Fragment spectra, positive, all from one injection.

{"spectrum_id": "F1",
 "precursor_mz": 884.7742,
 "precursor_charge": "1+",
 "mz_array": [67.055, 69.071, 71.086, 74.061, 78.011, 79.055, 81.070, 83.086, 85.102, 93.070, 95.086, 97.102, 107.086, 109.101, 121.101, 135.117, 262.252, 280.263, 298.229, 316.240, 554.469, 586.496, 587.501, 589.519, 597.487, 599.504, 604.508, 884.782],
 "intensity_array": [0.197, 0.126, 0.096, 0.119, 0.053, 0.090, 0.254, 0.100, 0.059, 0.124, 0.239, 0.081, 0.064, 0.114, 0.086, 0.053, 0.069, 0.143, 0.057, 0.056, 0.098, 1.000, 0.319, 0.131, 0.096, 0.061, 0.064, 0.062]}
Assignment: Small ions: 109.101 C8H13+, 95.086 C7H11+, 93.070 C7H9+, 83.086 C6H11+, 81.070 C6H9+, 74.061 C3H8NO+, 69.071 C5H9+, 67.055 C5H7+. It comes off at 18.2 min.

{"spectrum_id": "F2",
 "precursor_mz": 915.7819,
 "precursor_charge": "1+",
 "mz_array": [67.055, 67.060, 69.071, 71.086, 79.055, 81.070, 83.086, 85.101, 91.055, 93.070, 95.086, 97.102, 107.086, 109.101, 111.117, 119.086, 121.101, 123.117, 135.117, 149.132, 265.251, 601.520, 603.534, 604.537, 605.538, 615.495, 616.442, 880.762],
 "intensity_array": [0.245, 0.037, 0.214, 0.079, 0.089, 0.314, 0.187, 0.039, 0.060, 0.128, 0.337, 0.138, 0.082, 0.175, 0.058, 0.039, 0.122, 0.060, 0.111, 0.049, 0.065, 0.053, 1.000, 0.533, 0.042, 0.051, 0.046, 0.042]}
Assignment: Ion formula probably C57H104NO7+. What was isolated is the M+1 isotope of that ion. It comes off at 18.0 min.

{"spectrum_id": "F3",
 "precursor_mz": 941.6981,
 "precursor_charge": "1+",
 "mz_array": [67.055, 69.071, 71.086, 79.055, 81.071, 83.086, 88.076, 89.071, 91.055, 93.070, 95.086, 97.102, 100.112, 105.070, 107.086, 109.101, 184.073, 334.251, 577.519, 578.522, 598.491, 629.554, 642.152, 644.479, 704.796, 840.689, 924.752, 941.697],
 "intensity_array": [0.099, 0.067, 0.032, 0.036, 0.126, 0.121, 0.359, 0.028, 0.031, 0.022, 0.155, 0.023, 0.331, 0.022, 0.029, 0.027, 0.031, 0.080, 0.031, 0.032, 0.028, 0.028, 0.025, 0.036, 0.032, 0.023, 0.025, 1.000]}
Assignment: The ion is C59H98KO6+. Class: Glycerolipids. Another ion of the same compound would help confirm this. It comes off at 18.1 min.

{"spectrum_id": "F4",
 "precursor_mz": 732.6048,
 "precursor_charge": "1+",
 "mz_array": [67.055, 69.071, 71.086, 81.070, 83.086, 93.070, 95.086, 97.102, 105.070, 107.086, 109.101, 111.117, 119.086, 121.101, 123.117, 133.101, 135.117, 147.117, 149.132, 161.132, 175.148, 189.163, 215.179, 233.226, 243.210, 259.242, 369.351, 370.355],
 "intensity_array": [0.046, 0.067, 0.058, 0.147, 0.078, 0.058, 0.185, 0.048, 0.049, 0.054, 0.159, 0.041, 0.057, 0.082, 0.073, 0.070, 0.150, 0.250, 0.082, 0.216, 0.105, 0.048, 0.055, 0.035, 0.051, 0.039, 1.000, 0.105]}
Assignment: Small ions: 149.132 C11H17+, 147.117 C11H15+, 135.117 C10H15+, 121.101 C9H13+, 109.101 C8H13+, 95.086 C7H11+, 83.086 C6H11+, 81.070 C6H9+. It comes off at 18.3 min.

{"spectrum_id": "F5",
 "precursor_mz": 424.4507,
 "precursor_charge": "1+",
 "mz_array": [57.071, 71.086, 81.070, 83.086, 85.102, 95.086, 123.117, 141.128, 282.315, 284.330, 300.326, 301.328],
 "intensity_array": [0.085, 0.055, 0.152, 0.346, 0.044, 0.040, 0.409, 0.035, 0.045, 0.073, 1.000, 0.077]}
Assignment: Main product ions: 123.117 C9H15+, 83.086 C6H11+. The ion is C28H58NO+. It comes off at 18.1 min.

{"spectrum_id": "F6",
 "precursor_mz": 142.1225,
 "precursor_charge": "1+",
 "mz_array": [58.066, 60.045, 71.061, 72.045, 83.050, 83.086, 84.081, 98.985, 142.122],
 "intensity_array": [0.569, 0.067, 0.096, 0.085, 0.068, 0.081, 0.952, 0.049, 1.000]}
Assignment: C8H16NO+; most likely C8H15NO as [M+H]+. No structure assigned. It comes off at 18.1 min.

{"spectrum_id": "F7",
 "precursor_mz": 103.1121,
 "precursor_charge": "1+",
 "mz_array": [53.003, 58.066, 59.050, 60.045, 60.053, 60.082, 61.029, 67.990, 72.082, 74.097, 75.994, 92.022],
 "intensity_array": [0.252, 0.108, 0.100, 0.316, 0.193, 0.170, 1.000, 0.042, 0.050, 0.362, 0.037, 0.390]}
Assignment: Small ions: 74.097 C4H12N+, 59.050 C3H7O+. It comes off at 18.2 min.

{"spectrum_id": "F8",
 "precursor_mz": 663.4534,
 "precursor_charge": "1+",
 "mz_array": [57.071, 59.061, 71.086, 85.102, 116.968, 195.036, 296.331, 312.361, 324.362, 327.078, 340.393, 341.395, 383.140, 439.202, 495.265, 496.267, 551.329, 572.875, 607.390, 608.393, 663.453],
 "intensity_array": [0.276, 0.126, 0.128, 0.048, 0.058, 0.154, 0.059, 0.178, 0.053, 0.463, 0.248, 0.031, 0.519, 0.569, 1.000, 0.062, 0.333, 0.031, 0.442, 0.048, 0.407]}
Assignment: Peaks explained: 551.329 C34H48O4P+, 85.102 C6H13+, 71.086 C5H11+, 57.071 C4H9+. The ion is C42H64O4P+. It comes off at 18.2 min.

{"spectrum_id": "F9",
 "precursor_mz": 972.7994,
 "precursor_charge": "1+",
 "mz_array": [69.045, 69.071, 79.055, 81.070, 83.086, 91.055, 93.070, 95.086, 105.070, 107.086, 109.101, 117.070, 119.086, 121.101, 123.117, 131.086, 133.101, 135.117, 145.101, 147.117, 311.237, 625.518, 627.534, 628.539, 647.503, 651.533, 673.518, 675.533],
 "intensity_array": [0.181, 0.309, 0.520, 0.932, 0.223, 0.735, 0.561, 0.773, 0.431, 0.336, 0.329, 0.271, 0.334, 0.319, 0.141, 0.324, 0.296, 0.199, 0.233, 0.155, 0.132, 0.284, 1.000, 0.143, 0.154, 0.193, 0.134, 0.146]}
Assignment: Assigned ions: 95.086 C7H11+, 93.070 C7H9+, 91.055 C7H7+, 81.070 C6H9+. The ion is C63H106NO6+. Class: Glycerolipids. It comes off at 18.0 min.

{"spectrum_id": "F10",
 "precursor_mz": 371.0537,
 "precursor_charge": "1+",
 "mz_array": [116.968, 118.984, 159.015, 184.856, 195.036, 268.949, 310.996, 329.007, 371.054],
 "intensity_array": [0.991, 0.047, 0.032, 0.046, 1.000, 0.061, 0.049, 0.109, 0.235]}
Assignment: Reads as metal adduct ion. It comes off at 18.2 min.

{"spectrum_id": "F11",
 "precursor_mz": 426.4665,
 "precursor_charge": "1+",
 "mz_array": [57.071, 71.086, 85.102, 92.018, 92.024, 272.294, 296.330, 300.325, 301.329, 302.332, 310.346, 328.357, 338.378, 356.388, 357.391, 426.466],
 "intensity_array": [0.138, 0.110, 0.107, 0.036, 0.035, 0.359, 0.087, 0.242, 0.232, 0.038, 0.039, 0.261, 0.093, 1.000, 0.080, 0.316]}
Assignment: The ion is C28H60NO+. It comes off at 18.1 min.

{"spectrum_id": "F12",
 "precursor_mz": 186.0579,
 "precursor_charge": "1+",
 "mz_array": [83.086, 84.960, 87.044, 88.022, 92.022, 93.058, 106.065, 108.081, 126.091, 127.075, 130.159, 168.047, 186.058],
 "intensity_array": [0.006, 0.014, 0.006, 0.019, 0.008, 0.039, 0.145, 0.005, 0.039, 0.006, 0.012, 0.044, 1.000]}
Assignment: Ion formula probably C8H12NO2S+. This spectrum alone may not be enough to confirm it. It comes off at 18.1 min.

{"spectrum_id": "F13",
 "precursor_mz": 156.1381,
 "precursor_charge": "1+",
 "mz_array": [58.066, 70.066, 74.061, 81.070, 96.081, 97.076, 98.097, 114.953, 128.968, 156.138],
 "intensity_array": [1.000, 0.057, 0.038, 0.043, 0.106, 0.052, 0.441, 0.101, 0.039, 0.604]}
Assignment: [M+H]+ of C9H17NO; best candidate, uncertain: Triacetonamine, CC1(C)CC(=O)CC(C)(C)N1. It comes off at 18.1 min.
Candidates for C9H17NO [M+H]+, with the chance of each: 0.66 Triacetonamine, CC1(C)CC(=O)CC(C)(C)N1; 0.34 other

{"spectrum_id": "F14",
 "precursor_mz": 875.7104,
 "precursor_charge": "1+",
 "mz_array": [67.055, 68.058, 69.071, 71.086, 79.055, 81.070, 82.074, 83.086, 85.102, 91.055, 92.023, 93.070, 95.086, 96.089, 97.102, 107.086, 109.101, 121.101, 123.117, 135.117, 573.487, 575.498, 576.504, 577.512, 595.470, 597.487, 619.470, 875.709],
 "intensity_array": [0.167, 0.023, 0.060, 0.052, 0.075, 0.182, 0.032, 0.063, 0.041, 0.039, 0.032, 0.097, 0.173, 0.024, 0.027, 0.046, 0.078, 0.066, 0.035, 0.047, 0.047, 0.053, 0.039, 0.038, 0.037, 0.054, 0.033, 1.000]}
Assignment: Ion formula probably C55H96NaO6+. It comes off at 18.0 min.

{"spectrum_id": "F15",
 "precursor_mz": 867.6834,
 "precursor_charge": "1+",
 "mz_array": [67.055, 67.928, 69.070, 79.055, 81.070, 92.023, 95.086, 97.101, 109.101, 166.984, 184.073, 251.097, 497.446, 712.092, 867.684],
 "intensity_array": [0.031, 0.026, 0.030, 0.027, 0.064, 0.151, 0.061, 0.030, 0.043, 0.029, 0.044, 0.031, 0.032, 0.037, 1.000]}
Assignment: C51H96O8P+; most likely C51H95O8P as [M+H]+. No structure assigned. It comes off at 18.2 min.
Candidates for C51H95O8P [M+H]+, with the chance of each: 0.10 CCCCCC=CCC=CCC=CCCCCCCCCC(=O)OC(COC(=O)CCCCCCCCCCCCCCCCCCCCCCC)COP(=O)(O)OCC; 0.10 CCCCCC=CCC=CCC=CCCCCCCCCC(=O)OC(COC(=O)CCCCCCCCCCCCCCCCCCCCCCCC)COP(=O)(O)OC; 0.07 CCCCCCCC=CCC=CCCCCCCCCCCCCCC(=O)OC(COC(=O)CCCCCCCCCC=CCCCCCCCCC)COP(=O)(O)OC; 0.07 CCCCCCC=CCC=CCCCCCCCCCC(=O)OC(COC(=O)CCCCCCCCCCCCCC=CCCCCCCCCCC)COP(=O)(O)OC; 0.06 CCC=CCC=CCC=CCCCCCCCCCC(=O)OC(COC(=O)CCCCCCCCCCCCCCCCCCCCCCCCC)COP(=O)(O)OCC; 0.60 other

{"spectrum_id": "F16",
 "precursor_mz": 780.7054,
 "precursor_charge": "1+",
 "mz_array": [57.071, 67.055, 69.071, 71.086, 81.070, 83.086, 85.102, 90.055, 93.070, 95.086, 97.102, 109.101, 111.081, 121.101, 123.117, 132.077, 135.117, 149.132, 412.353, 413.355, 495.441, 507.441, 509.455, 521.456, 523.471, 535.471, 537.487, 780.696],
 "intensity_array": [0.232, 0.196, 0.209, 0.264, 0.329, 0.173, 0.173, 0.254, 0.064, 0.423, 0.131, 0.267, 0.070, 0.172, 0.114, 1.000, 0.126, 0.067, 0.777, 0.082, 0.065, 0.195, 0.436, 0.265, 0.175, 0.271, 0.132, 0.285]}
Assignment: Ion formula probably C48H94NO6+. It comes off at 18.1 min.

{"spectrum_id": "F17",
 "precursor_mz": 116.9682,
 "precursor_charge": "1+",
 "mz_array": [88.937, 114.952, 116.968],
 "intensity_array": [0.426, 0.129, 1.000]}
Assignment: Reads as inorganic or metal-containing ion. It comes off at 18.2 min.

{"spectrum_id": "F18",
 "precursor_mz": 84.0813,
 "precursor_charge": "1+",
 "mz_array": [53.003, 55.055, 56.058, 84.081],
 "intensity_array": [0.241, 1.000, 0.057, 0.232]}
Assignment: Ion formula probably C5H10N+. It comes off at 18.0 min.

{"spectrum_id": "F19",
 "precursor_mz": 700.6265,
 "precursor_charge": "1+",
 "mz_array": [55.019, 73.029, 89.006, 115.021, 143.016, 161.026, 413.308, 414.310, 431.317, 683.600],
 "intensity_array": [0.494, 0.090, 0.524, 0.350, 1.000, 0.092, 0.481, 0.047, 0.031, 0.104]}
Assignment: Ion formula probably C42H86NO4S+. It comes off at 18.1 min.
Candidates for C42H82O4S [M+NH4]+, with the chance of each: 0.20 CC(C)CCCCCCCCCCCCCCCOC(=O)CCSCCC(=O)OCCCCCCCCCCCCCCCC(C)C; 0.11 octadecyl 3-(3-octadecoxy-3-oxopropyl)sulfanylpropanoate, CCCCCCCCCCCCCCCCCCOC(=O)CCSCCC(=O)OCCCCCCCCCCCCCCCCCC; 0.07 CCCCCCCCC(CCCCCCCC)COC(=O)CCSCCC(=O)OCC(CCCCCCCC)CCCCCCCC; 0.62 other

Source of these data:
Organism or sample type: Homo sapiens
Acquired on: Q-Exactive MS
Study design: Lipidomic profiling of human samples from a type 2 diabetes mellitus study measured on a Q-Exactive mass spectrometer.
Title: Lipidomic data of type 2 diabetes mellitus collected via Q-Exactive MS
Tags: metabolomics
